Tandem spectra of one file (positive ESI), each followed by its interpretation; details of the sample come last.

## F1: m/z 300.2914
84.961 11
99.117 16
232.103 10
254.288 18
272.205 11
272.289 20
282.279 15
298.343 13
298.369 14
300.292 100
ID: The ion is C18H38NO2+. A better scan would help confirm this. Retention time: 8.9 min.

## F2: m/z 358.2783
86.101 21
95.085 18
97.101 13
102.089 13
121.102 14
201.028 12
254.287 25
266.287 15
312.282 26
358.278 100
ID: By mass alone: 121.102 C9H13+, 97.101 C7H13+, 95.085 C7H11+. Retention time: 9.1 min.

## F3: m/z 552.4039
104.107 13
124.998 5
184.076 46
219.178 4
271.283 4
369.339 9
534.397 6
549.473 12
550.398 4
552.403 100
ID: Probably LPC 20:0, C28H58NO7P, as [M+H]+. Confidence 0.74. Retention time: 9.2 min.
Fragment ions: 369.339: C26H43N+•; 184.076: C12H10NO+; 104.107: C5H14NO+

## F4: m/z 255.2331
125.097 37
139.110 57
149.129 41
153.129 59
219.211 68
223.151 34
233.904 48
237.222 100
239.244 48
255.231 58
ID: Tentative composition C16H31O2+. Retention time: 9.2 min.

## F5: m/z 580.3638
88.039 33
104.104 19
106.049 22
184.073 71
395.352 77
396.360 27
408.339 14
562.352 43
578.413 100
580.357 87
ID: Losses from the precursor: H2O to 562.352. By mass alone: 88.039 C3H6NO2+. Retention time: 9.2 min.

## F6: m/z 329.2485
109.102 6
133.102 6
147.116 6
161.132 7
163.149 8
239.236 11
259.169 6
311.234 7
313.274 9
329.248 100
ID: The ion is C22H33O2+. Confidence 1.00. Retention time: 9.3 min.
Fragment ions: 329.248: precursor; 259.169: C17H23O2+ (C5H10 lost); 163.149: C12H19+; 161.132: C12H17+; 147.116: C11H15+; 133.102: C10H13+; 109.102: C8H13+

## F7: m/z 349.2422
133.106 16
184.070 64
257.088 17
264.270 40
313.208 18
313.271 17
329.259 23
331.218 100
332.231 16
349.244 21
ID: Unassigned. Retention time: 9.3 min.

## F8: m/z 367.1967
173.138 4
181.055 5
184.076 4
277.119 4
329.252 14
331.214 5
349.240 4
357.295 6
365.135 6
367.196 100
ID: No annotation. Retention time: 9.3 min.

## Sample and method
Organism or sample type: Mus musculus
Acquired on: Bruker impact HD (Q-TOF)
Preparation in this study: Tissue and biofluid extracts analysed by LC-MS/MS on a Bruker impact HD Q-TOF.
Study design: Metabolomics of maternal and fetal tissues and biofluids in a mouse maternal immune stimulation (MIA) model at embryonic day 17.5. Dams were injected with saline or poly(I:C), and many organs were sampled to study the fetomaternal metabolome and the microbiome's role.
Treatment: saline (vehicle control)
Material: fetal intestine
Time: embryonic day 17.5
Project: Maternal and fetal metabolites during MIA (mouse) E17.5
